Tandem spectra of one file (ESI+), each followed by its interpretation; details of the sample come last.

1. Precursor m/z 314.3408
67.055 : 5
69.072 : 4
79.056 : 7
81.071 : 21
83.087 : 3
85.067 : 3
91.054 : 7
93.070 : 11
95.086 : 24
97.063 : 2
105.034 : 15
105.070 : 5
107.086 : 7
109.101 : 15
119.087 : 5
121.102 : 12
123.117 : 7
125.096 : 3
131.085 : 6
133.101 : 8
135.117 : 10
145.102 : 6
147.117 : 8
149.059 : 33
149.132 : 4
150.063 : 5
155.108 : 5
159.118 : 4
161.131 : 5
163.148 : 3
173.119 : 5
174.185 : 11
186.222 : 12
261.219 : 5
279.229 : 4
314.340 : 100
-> Tentative composition C20H44NO+. A better scan would help confirm this. Observed at 331 s.

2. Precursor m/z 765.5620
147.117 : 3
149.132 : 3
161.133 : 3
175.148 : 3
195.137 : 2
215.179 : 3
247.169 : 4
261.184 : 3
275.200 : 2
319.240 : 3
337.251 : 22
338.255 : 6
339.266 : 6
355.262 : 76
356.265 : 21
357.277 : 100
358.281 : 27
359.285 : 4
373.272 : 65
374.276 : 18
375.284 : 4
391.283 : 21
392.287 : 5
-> Tentative composition C48H77O7+. Observed at 334 s.
Assigned peaks: m/z 337.251 C24H33O+ | m/z 339.266 C24H35O+ | m/z 355.262 C24H35O2+ | m/z 357.277 C24H37O2+ | m/z 373.272 C24H37O3+ | m/z 391.283 C24H39O4+

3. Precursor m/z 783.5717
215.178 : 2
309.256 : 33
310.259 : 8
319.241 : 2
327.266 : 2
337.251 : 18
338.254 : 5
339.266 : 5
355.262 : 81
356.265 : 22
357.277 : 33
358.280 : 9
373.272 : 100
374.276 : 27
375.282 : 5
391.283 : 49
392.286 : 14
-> Tentative composition C48H77O8+. What was isolated is the M+2 isotope of that ion. Observed at 335 s.

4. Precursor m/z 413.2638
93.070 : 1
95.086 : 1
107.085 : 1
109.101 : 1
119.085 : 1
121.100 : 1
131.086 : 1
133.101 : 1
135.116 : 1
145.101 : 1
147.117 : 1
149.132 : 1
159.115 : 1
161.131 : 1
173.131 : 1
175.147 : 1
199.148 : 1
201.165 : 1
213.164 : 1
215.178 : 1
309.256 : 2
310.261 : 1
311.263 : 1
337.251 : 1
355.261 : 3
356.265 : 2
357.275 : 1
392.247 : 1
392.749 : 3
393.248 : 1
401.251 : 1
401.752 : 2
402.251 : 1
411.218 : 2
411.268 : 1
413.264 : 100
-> Ion C24H38NaO4+, likely [M+Na]+ of C24H38O4; structure open. A better scan would help confirm this. Observed at 337 s.
Ranked candidates for C24H38O4 [M+Na]+: 12-Ketolithocholic acid, CC(CCC(=O)O)C1CCC2C3CCC4CC(O)CCC4(C)C3CC(=O)C12C (18%) | Apocholic acid, CC(CCC(=O)O)C1CCC2=C3CCC4CC(O)CCC4(C)C3CC(O)C21C (12%) | 3beta,6beta-Dihydroxychol-4-en-24-oic Acid, CC(CCC(=O)O)C1CCC2C3CC(O)C4=CC(O)CCC4(C)C3CCC12C (9%) | CC(CCC(=O)O)C1CCC2C3CC(=O)C4CC(O)CCC4(C)C3CCC12C (4%) | 3beta-Hydroxy-11-oxo-5beta-cholan-24-oic Acid, CC(CCC(=O)O)C1CCC2C3CCC4CC(O)CCC4(C)C3C(=O)CC12C (3%) | none of these (54%)
Assigned peaks: m/z 93.070 C7H9+ | m/z 95.086 C7H11+ | m/z 107.085 C8H11+ | m/z 109.101 C8H13+ | m/z 131.086 C10H11+ | m/z 145.101 C11H13+ | m/z 201.165 C15H21+ | m/z 357.275 C22H38NaO2+ (loss of C2O2) | m/z 413.264 precursor

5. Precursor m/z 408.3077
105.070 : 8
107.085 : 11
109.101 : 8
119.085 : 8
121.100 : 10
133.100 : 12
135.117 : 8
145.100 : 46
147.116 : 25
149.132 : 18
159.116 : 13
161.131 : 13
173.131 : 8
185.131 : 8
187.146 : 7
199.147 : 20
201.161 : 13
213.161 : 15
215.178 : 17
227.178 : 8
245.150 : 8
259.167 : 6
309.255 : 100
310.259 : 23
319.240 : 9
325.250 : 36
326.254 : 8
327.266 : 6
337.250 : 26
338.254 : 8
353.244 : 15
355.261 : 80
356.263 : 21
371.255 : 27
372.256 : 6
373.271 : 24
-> Tentative composition C24H42NO4+. Another ion of the same compound would help confirm this. Observed at 340 s.
Assigned peaks: m/z 105.070 C8H9+ | m/z 107.085 C8H11+ | m/z 109.101 C8H13+ | m/z 119.085 C9H11+ | m/z 121.100 C9H13+ | m/z 133.100 C10H13+ | m/z 135.117 C10H15+ | m/z 145.100 C11H13+ | m/z 147.116 C11H15+ | m/z 149.132 C11H17+ | m/z 159.116 C12H15+ | m/z 161.131 C12H17+ | m/z 173.131 C13H17+ | m/z 185.131 C14H17+ | m/z 199.147 C15H19+ | m/z 319.240 C24H31+ (loss of H11NO4) | m/z 327.266 C23H35O+ (loss of CH7NO3) | m/z 337.250 C24H33O+ (loss of H9NO3) | m/z 355.261 C24H35O2+ (loss of 2 H2O + NH3) | m/z 373.271 C24H37O3+ (loss of H2O + NH3)

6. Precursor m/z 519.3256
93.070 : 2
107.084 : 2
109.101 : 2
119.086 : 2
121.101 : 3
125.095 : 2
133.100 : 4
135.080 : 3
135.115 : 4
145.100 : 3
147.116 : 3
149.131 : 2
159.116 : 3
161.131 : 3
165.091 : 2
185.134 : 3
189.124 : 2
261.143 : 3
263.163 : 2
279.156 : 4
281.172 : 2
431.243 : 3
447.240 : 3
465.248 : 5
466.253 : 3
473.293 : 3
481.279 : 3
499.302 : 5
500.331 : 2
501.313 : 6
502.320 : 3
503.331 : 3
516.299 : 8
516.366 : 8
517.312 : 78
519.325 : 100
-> Ranked ion formulas (unconfirmed): C32H43N2O4+ 0.24; C29H47N2O4S+ 0.11. Observed at 341 s.

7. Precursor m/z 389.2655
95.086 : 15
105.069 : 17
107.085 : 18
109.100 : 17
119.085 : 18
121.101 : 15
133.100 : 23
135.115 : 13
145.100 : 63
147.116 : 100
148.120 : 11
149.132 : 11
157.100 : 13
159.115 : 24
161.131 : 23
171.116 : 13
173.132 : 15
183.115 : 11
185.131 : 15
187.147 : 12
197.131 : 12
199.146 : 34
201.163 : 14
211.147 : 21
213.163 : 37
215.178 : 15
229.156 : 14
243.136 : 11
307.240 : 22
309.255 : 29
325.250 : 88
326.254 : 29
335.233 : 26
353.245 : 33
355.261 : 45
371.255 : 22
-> The ion is C24H37O4+. Likely class: Steroids and steroid derivatives. A better scan would help confirm this. Observed at 342 s.
Assigned peaks: m/z 95.086 C7H11+ | m/z 105.069 C8H9+ | m/z 107.085 C8H11+ | m/z 109.100 C8H13+ | m/z 119.085 C9H11+ | m/z 121.101 C9H13+ | m/z 133.100 C10H13+ | m/z 145.100 C11H13+ | m/z 147.116 C11H15+ | m/z 149.132 C11H17+ | m/z 157.100 C12H13+ | m/z 161.131 C12H17+ | m/z 171.116 C13H15+ | m/z 173.132 C13H17+ | m/z 187.147 C14H19+ | m/z 201.163 C15H21+ (loss of C9H16O4) | m/z 211.147 C16H19+ (loss of C8H18O4) | m/z 213.163 C16H21+ (loss of C8H16O4) | m/z 215.178 C16H23+ (loss of C8H14O4) | m/z 243.136 C16H19O2+ (loss of C8H18O2) | m/z 307.240 C23H31+ (loss of CH6O4) | m/z 325.250 C23H33O+ (loss of CH2O2 + H2O) | m/z 371.255 C24H35O3+ (loss of H2O)

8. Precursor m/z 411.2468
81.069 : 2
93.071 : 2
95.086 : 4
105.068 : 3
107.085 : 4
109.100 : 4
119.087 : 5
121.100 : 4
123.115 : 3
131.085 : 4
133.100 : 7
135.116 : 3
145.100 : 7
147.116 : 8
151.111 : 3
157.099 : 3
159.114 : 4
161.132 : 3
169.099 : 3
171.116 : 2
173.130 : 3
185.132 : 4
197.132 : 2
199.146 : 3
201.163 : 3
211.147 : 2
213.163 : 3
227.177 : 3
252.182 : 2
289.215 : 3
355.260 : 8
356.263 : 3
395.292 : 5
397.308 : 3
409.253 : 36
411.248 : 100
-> Ion C24H36NaO4+, likely [M+Na]+ of C24H36O4; structure open. A better scan would help confirm this. Observed at 342 s.
Ranked candidates for C24H36O4 [M+Na]+: 3,12-Diketocholanic acid, CC(CCC(=O)O)C1CCC2C3CCC4CC(=O)CCC4(C)C3CC(=O)C12C (33%) | 3,7-Diketocholanic acid, CC(CCC(=O)O)C1CCC2C3C(=O)CC4CC(=O)CCC4(C)C3CCC12C (4%) | none of these (63%)
Assigned peaks: m/z 93.071 C7H9+ | m/z 95.086 C7H11+ | m/z 119.087 C9H11+ | m/z 411.248 precursor

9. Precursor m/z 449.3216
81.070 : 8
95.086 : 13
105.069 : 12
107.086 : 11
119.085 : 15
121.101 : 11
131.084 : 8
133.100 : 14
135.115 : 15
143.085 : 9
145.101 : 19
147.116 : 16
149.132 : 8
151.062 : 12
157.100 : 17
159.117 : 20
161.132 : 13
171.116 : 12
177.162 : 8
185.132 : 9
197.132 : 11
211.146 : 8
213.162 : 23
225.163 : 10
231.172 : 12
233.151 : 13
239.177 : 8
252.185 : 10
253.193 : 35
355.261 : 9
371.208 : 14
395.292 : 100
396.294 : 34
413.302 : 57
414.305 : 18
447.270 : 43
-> Losses from the precursor: 2 H2O to 413.302, 3 H2O to 395.292. Observed at 344 s.

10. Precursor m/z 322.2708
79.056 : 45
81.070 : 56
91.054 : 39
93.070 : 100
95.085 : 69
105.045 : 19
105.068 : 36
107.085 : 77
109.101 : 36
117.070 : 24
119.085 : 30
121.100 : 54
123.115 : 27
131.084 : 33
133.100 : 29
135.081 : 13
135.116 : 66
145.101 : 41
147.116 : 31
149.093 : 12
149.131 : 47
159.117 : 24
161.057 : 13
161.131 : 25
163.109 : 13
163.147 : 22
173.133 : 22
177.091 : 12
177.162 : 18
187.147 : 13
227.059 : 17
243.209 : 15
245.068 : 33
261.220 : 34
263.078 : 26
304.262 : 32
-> Losses from the precursor: H2O to 304.262. Ranked ion formulas (unconfirmed): C20H36NO2+ 0.63. The first would be C20H35NO2 as [M+H]+. Under C20H36NO2+: peaks explained: 304.262 C20H34NO+, 261.220 C18H29O+, 243.209 C18H27+, 177.091 C11H13O2+, 173.133 C13H17+, 163.147 C12H19+, 159.117 C12H15+, 147.116 C11H15+, 145.101 C11H13+, 135.116 C10H15+, 135.081 C9H11O+, 133.100 C10H13+, 131.084 C10H11+, 121.100 C9H13+, 119.085 C9H11+, 117.070 C9H9+, 109.101 C8H13+, 107.085 C8H11+, 105.068 C8H9+, 95.085 C7H11+, 93.070 C7H9+, 91.054 C7H7+, 81.070 C6H9+, 79.056 C6H7+. Observed at 347 s.

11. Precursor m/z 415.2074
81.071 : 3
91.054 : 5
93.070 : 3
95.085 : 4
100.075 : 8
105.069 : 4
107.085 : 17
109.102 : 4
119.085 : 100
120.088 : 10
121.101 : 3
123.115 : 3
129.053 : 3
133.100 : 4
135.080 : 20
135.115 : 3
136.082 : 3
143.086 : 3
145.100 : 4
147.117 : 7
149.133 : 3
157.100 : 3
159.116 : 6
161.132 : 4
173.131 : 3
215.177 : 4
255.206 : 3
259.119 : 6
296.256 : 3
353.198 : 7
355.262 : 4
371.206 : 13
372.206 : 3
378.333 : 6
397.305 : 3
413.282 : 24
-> Ion C22H32NaO6+, likely [M+Na]+ of C22H32O6; structure open. Observed at 347 s.

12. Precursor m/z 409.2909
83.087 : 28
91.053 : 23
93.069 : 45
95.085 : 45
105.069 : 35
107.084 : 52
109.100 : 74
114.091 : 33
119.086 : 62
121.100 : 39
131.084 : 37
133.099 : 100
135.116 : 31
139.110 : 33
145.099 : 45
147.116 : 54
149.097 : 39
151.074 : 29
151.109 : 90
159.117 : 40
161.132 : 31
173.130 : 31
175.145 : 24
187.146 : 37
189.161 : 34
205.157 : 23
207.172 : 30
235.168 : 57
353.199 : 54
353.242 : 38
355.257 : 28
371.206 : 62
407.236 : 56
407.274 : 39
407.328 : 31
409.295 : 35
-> Losses from the precursor: 3 H2O to 355.257. Low-mass fragments fit 83.087 C6H11+. Observed at 349 s.

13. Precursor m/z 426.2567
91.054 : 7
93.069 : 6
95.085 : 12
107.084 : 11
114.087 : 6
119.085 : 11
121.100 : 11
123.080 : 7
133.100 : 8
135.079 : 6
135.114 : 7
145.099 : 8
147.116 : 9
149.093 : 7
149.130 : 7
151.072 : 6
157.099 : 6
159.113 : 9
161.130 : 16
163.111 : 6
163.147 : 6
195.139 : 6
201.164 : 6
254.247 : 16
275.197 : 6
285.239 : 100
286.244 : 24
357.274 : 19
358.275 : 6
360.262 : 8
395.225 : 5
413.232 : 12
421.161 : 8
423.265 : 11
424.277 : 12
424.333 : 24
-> Losses from the precursor: C2H8NO4P to 285.239. Observed at 350 s.

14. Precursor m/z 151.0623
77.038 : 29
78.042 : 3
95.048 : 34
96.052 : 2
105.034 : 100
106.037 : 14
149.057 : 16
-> Ion C6H7N4O+, likely [M+H]+ of C6H6N4O; structure open. A better scan would help confirm this. Observed at 360 s.

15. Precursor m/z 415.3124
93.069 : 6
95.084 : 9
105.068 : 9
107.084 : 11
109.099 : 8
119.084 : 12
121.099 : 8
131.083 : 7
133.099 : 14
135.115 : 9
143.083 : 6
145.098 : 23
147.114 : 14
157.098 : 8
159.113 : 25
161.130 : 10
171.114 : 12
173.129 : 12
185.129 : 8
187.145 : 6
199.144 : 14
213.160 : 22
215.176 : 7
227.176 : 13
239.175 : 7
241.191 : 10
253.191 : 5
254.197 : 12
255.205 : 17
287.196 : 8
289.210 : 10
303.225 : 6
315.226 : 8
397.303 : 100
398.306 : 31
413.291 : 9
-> Losses from the precursor: H2O to 397.303. Observed at 366 s.

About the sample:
Sample origin: Homo sapiens
Acquired on: impact
This injection: extract: methanol-water (1:1); method: C18 reverse phase, positive ESI, Bruker Maxis Impact; material: feces; clinical group: healthy
Project: SEED Grants - - Fecal
MassIVE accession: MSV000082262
